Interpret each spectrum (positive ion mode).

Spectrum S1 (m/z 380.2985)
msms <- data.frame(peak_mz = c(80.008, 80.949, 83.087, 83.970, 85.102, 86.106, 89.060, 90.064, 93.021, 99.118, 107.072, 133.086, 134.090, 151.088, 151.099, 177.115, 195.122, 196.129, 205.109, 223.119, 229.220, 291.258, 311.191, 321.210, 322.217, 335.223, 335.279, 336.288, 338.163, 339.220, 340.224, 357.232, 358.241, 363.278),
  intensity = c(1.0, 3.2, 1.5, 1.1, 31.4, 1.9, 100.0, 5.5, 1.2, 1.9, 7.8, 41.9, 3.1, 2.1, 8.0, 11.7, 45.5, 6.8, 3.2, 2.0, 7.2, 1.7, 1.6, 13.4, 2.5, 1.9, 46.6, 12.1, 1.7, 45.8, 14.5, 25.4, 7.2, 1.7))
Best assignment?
Likely formula C19H38O6 ([M+NH4]+, ion C19H42NO6+). Class: Carboxylic acids and derivatives. A better scan would help confirm this. Confidence 0.91. Eluted at 6.9 min.
Candidates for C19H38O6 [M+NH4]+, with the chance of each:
  CCCCCCCCCCOCCOCCOCCOCCOC=O (in silico) (0.17)
  other (0.83)
Peaks:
  335.279 = C18H39O5+ loss of CH3NO
  195.122 = C8H19O5+
  177.115 = C8H17O4+
  151.099 = C6H15O4+
  133.086 = C6H13O3+
  107.072 = C4H11O3+
  89.060 = C4H9O2+
  85.102 = C6H13+

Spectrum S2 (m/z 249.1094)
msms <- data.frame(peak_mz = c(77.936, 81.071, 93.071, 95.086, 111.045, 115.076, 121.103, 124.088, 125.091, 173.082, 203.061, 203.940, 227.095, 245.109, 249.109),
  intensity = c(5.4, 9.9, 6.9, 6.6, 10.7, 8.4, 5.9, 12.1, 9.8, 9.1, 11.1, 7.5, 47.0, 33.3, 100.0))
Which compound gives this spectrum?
Low-mass fragments fit 121.103 C9H13+, 95.086 C7H11+, 93.071 C7H9+, 81.071 C6H9+. Eluted at 6.9 min.

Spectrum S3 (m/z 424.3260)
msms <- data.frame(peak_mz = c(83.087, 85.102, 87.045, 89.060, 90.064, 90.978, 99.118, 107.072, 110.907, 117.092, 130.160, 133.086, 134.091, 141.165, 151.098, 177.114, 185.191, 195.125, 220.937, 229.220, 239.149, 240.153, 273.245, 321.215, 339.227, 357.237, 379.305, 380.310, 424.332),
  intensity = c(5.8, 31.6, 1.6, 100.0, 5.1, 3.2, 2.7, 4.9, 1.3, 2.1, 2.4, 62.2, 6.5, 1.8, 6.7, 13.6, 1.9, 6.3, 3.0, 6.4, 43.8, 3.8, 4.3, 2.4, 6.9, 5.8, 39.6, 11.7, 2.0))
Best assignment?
Ion formula probably C21H46NO7+. Confidence 0.58. Eluted at 6.9 min.
Candidates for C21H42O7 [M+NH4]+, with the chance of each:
  CCCCCCCCCCOCCOCCOCCOCCOCCOC=O (in silico) (0.13)
  other (0.87)
Peaks:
  424.332 = C21H46NO7+ precursor
  379.305 = C20H43O6+ loss of CH3NO
  273.245 = C16H33O3+
  239.149 = C10H23O6+
  195.125 = C8H19O5+
  177.114 = C8H17O4+
  151.098 = C6H15O4+
  133.086 = C6H13O3+
  107.072 = C4H11O3+
  89.060 = C4H9O2+
  85.102 = C6H13+
  83.087 = C6H11+

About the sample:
Organism or sample type: Homo sapiens
Acquired on: Q Exactive
Study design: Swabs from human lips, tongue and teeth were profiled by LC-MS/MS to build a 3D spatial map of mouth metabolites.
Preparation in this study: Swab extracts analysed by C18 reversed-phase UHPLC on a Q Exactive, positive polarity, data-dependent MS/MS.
Material: mouth swab
Method: C18 RP-UHPLC, Q Exactive, positive mode
Dataset: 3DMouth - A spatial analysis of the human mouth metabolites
Tags: Human, Swab, Mouth, Teeth
Repository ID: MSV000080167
